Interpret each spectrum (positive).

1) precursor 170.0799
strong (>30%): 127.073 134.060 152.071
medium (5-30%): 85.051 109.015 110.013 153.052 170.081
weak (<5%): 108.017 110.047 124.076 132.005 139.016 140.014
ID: Mass differences fit H2O to 152.071, 2 H2O to 134.060. Low-mass fragments fit 152.071 C8H10NO2+. RT = 100 s

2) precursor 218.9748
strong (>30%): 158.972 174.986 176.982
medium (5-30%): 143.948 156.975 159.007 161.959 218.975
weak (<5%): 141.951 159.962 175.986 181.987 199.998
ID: Likely inorganic or metal-containing ion. RT = 101 s

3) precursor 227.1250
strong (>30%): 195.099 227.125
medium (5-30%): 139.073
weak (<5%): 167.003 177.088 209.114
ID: Mass differences fit CH4O to 195.099. RT = 102 s

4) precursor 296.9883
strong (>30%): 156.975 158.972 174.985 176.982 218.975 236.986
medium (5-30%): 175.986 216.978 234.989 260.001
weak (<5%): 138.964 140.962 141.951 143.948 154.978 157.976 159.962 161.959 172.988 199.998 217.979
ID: Likely inorganic or metal-containing ion. RT = 102 s

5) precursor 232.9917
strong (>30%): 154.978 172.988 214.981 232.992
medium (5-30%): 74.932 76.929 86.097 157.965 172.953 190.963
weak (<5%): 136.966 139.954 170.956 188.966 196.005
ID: Likely inorganic or metal-containing ion. RT = 103 s

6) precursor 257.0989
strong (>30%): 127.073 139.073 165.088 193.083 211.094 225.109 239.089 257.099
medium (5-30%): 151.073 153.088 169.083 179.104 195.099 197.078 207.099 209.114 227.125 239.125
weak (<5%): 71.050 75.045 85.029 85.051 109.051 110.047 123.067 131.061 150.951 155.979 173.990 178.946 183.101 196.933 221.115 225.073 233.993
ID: Tentative formulas, best first: C10H18NaO6+ (score 0.14, explains 77%). Mass differences fit H2O to 239.089, CH2O2 to 211.094, C2H4O2 to 197.078, CH2O2 + H2O to 193.083. RT = 105 s

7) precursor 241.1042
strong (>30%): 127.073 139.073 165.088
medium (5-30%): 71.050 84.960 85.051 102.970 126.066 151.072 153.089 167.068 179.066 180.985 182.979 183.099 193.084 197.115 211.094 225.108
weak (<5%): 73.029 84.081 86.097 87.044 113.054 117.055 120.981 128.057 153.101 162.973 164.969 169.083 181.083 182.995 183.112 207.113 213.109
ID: Tentative formulas, best first: C8H13N6O3+ (score 0.19, explains 70%). Mass differences fit CH2O to 211.094, CO2 to 197.115. Low-mass fragments fit 126.066 C5H8N3O+, 71.050 C4H7O+. RT = 106 s

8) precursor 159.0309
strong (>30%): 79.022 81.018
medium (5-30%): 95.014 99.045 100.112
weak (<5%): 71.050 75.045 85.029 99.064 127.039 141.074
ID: Low-mass fragments fit 99.045 C5H7O2+. RT = 107 s

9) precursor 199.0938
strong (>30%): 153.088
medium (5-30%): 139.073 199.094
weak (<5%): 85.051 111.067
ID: Ion C6H11N6O2+, likely [M+H]+ of C6H10N6O2; structure open. RT = 109 s.
Possible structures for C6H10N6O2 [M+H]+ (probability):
  Nc1nc(N)nc(NCC(=O)CO)n1, p=0.37
  2-[(4,6-diamino-1,3,5-triazin-2-yl)amino]propanoic acid, CC(Nc1nc(N)nc(N)n1)C(=O)O, p=0.12
  Nc1nc(N)nc(N(C=O)CCO)n1, p=0.11
  other, p=0.40

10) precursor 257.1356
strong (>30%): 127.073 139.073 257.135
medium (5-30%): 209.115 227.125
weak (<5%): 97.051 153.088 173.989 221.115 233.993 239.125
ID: Tentative composition C9H17N6O3+. RT = 113 s.
Peak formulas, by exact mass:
  209.115 = C8H13N6O+ loss of CH4O2
  221.115 = C9H13N6O+ loss of 2 H2O
  227.125 = C8H15N6O2+ loss of CH2O
  257.135 = C9H17N6O3+ (precursor)

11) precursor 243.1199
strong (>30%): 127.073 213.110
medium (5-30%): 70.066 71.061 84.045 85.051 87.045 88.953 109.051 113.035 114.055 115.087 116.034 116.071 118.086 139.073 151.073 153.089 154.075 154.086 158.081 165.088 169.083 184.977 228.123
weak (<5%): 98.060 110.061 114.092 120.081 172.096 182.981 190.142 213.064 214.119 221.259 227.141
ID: Ion C8H15N6O3+, likely [M+H]+ of C8H14N6O3; structure open. This scan alone may not settle the call. RT = 116 s.
Peak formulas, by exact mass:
  70.066 = C4H8N+ loss of C4H7N5O3
  71.061 = C3H7N2+ loss of C5H8N4O3
  84.045 = C4H6NO+ loss of C4H9N5O2
  87.045 = C4H7O2+ loss of C4H8N6O
  109.051 = C4H5N4+ loss of C4H10N2O3
  113.035 = C4H5N2O2+ loss of C4H10N4O
  114.055 = C5H8NO2+ loss of C3H7N5O
  115.087 = C5H11N2O+ loss of C3H4N4O2
  116.034 = C4H6NO3+ loss of C4H9N5
  116.071 = C5H10NO2+ loss of C3H5N5O
  118.086 = C5H12NO2+ loss of C3H3N5O
  154.086 = C6H10N4O+•
  165.088 = C6H9N6+ loss of C2H6O3
  213.110 = C7H13N6O2+ loss of CH2O

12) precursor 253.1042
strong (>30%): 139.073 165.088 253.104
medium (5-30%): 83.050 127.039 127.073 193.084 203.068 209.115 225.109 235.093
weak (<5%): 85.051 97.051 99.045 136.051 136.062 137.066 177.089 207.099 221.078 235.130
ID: Tentative composition C9H13N6O3+. RT = 117 s.
Peak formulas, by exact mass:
  83.050 = C5H7O+ loss of C4H6N6O2
  165.088 = C6H9N6+ loss of C3H4O3
  193.084 = C7H9N6O+ loss of C2H4O2
  203.068 = C8H7N6O+ loss of CH6O2
  209.115 = C8H13N6O+ loss of CO2
  225.109 = C8H13N6O2+ loss of CO
  253.104 = C9H13N6O3+ (precursor)

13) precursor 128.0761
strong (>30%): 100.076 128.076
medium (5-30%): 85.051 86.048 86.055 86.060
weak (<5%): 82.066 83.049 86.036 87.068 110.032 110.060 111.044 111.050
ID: Unassigned. RT = 123 s

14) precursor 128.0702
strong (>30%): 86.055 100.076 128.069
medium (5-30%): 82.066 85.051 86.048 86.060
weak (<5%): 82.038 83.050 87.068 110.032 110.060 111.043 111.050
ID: Mass differences fit CO to 100.076, C2H2O to 86.060, CH2O2 to 82.066. Low-mass fragments fit 100.076 C5H10NO+, 86.060 C4H8NO+, 82.066 C5H8N+. RT = 123 s

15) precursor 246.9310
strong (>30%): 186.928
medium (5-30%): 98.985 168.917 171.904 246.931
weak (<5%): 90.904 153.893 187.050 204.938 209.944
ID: Likely inorganic or metal-containing ion. RT = 123 s

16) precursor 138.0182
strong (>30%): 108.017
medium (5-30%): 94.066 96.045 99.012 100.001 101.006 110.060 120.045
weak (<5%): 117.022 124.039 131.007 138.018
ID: No confident match or formula. RT = 126 s

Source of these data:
Source given for the study: Streptomyces
Acquired on: Q Exactive
This injection: extract: methanol
Dataset: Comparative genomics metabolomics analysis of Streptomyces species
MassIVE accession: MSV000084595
